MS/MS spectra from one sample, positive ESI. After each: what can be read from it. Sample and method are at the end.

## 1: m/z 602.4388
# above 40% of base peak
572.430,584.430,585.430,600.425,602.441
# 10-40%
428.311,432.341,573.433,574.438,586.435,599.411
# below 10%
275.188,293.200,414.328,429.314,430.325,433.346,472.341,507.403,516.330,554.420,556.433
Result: C34H61NNaO6+; most likely C34H61NO6 as [M+Na]+. No structure assigned. tR 6.9 min.

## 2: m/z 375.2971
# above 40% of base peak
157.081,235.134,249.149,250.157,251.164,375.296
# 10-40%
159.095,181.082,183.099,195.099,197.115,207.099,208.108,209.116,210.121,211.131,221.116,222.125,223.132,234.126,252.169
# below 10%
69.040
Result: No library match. No confident formula. tR 6.9 min.

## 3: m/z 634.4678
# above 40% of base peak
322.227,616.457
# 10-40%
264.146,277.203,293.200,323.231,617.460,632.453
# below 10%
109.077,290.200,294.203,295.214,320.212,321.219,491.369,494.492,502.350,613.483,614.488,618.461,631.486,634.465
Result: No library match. Candidate ion formulas, none certain: C35H65NNaO7+ (score 0.11, explains 76%). Precursor loses H2O to 616.457. Low-mass fragments fit 109.077 C6H9N2+. tR 6.9 min.

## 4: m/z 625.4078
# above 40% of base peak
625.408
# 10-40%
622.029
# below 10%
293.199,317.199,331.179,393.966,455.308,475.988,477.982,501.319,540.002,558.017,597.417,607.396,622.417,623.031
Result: Best ion formula, uncertain: C36H58NaO7+. Another ion of the same compound would help confirm this. tR 7.0 min.

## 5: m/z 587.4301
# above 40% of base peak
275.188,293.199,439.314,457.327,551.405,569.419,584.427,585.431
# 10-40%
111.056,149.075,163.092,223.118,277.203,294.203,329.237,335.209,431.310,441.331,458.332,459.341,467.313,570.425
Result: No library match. No confident formula. Precursor loses H2O to 569.419. tR 7.0 min.

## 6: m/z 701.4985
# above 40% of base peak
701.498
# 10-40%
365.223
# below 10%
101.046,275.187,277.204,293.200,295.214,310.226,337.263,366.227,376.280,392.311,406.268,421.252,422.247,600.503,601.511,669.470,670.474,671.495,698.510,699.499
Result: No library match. No confident formula. Precursor loses CH4O to 669.470. tR 7.0 min.

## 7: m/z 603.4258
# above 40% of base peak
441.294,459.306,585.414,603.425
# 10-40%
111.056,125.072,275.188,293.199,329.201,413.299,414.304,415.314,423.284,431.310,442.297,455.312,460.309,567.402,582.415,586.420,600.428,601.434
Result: Best ion formula, uncertain: C36H59O7+. A better scan would help confirm this. Some main peaks are unassigned, so the spectrum may be mixed. tR 7.0 min.

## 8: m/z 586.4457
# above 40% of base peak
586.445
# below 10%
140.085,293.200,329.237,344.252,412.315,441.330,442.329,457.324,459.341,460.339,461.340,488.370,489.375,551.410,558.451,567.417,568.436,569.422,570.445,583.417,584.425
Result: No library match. Candidate ion formulas, none certain: C31H60N3O7+ (score 0.35, explains 66%). Precursor loses CO to 558.451. tR 7.2 min.

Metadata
Organism or sample type: Ramariopsis kunzei
Mass spectrometer: impact HD
Material: mushroom fruiting body tissue
Setting: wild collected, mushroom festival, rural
Extract: methanol
Project: Mount Pisgah Mushrooms 2019 Samples
